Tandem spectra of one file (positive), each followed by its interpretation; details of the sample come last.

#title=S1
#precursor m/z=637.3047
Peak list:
109.1000  39
147.1131  143
239.0450  140 C4H17O7P2+
295.1075  42 C8H25O7P2+
337.0235  495 C11H15O8P2+
338.0228  49
393.0860  615 C15H23O8P2+
394.0925  112 C15H24O8P2+•
469.1160  94 C21H27O8P2+
525.1780  435 C25H35O8P2+
526.1851  121 C25H36O8P2+•
537.2448  34
547.2379  38
552.2733  164
575.2790  43
579.2449  36
581.2402  1000 C29H43O8P2+
582.2446  352
583.2422  62
635.2889  223
635.3897  30
637.3012  271 C33H51O8P2+ (precursor)
ID: Ion formula probably C33H51O8P2+. Retention time: 453 s.
Structure candidates for C33H50O8P2 [M+H]+, most likely first: CC(C)(C)c1ccc(OP2(=O)OCC3(CO2)COP(=O)(Oc2ccc(C(C)(C)C)cc2C(C)(C)C)OC3)c(C(C)(C)C)c1, p=47%; something else, p=53%

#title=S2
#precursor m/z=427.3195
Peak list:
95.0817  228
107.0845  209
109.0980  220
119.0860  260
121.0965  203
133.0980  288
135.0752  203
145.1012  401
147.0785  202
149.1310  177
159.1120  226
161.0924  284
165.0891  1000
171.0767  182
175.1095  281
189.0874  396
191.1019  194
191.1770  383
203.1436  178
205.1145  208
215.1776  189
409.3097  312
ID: Ion formula probably C28H43O3+. This scan alone may not settle the call. Much of the strong signal is not assigned to this ion. Retention time: 454 s.

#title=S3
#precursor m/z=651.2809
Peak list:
119.0810  9
132.0992  8
135.1162  13 C10H15+
447.2135  15 C23H31N2O7+
459.2243  11 C23H31N4O6+
460.2162  17
461.2255  15
473.2335  10
492.2486  14 C28H34N3O5+
505.2188  12
533.2574  50 C35H35NO4+•
534.2574  23
575.2704  15
591.2593  121 C35H35N4O5+
592.2675  45
593.2738  257 C35H37N4O5+
594.2784  96
595.2728  20
623.2740  11
635.2889  25
636.2888  9
651.2800  1000 C37H39N4O7+ (precursor)
ID: Ion formula probably C37H39N4O7+. This scan alone may not settle the call. Retention time: 455 s.

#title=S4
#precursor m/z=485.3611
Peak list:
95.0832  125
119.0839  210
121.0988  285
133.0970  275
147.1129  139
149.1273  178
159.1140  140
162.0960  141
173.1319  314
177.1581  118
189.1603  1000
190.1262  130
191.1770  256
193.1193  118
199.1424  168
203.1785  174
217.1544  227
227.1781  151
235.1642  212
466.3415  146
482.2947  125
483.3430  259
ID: The ion is C31H49O4+. Much of the strong signal is not assigned to this ion. Retention time: 457 s.

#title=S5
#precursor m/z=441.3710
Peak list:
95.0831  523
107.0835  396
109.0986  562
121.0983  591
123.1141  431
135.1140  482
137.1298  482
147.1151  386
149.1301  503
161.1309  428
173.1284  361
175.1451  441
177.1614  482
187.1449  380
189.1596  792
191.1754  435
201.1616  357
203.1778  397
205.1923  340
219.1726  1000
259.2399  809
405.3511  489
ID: The ion is C30H49O2+. This scan alone may not settle the call. Much of the strong signal is not assigned to this ion. Retention time: 458 s.

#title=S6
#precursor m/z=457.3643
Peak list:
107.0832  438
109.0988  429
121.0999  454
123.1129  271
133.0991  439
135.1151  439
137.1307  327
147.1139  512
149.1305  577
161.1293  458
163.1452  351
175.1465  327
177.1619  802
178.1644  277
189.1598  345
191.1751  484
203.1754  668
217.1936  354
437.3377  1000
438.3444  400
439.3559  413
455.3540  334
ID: The ion is C30H49O3+. This scan alone may not settle the call. Much of the strong signal is not assigned to this ion. Retention time: 464 s.

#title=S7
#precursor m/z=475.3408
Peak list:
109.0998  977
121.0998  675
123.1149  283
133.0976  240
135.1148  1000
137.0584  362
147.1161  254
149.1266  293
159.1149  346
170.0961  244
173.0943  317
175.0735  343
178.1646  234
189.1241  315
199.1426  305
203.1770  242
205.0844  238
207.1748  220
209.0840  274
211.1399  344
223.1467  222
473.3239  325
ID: Ion formula probably C29H47O5+. This scan alone may not settle the call. Much of the strong signal is not assigned to this ion. Retention time: 464 s.

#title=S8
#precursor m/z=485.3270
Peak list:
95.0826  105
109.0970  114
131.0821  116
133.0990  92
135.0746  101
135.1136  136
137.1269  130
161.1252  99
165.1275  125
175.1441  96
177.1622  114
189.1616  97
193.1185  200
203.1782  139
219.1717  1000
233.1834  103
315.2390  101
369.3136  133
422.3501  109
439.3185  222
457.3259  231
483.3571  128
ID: Ion formula probably C30H45O5+. Much of the strong signal is not assigned to this ion. Retention time: 464 s.

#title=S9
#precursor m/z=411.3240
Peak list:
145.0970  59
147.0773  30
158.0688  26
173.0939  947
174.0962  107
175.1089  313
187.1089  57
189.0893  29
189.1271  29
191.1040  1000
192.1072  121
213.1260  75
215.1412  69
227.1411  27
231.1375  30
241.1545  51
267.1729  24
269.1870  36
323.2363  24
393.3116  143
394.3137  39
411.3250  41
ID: The ion is C28H43O2+. This scan alone may not settle the call. Much of the strong signal is not assigned to this ion. Retention time: 465 s.

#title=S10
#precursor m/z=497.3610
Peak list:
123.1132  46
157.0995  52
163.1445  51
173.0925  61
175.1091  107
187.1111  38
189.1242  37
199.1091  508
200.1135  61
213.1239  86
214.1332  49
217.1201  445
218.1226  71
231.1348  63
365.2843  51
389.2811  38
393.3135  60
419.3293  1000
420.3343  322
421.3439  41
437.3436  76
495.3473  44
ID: The ion is C32H49O4+. This scan alone may not settle the call. Much of the strong signal is not assigned to this ion. Retention time: 465 s.

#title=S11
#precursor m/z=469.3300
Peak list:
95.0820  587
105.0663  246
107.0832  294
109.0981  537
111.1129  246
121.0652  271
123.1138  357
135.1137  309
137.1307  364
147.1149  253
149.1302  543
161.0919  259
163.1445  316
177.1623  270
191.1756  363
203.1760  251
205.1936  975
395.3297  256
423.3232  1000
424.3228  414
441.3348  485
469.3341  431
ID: Ion formula probably C30H45O4+. Another ion of the same compound would help confirm this. Much of the strong signal is not assigned to this ion. Retention time: 471 s.

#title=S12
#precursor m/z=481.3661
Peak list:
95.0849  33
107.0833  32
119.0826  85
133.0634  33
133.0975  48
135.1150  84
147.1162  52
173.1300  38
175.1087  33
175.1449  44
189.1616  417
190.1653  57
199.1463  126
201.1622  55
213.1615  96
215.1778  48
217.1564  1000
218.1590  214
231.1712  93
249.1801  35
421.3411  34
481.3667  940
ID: The ion is C32H49O3+. This scan alone may not settle the call. Much of the strong signal is not assigned to this ion. Retention time: 476 s.

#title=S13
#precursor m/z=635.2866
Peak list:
95.0476  63 C4H5N3+•
123.0762  70 C3H11N2O3+
145.1000  67
153.0872  76 C4H13N2O4+
163.1085  78 C6H15N2O3+
189.1270  89 C13H17O+
193.1936  64
195.0952  81
197.1111  65
203.1436  77 C14H19O+
215.1699  68
291.1613  70
435.2393  66 C25H31N4O3+
459.3234  74
550.2515  186
551.2658  67 C33H35N4O4+
575.2643  342 C35H35N4O4+
576.2752  127
633.3801  69
633.4167  146
633.4687  65
635.2842  1000 C37H39N4O6+ (precursor)
ID: Ion formula probably C37H39N4O6+. This scan alone may not settle the call. Retention time: 476 s.

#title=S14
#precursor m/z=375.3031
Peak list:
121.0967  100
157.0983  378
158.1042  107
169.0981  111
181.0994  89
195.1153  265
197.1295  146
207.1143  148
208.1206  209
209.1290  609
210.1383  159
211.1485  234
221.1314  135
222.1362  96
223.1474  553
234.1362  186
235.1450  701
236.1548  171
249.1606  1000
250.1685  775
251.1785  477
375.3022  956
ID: Ion formula probably C28H39+. This scan alone may not settle the call. Much of the strong signal is not assigned to this ion. Retention time: 477 s.

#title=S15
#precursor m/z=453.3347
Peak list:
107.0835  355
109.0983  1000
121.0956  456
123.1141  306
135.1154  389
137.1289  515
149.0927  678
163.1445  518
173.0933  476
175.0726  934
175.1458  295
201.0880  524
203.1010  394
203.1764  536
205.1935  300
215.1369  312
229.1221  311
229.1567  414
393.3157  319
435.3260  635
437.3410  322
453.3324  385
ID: Ion formula probably C30H45O3+. Much of the strong signal is not assigned to this ion. Retention time: 479 s.

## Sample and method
Sample origin: Atta texana
Instrument: maXis
Study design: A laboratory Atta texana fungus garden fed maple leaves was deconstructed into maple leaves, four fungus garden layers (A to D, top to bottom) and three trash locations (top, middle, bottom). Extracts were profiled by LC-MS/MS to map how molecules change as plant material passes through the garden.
Sample: extract: dichloromethane-methanol (2:1); setting: fungus garden layer C; material: fungus garden; method: C18 reversed phase LC, maXis Q-TOF, ESI positive
Study: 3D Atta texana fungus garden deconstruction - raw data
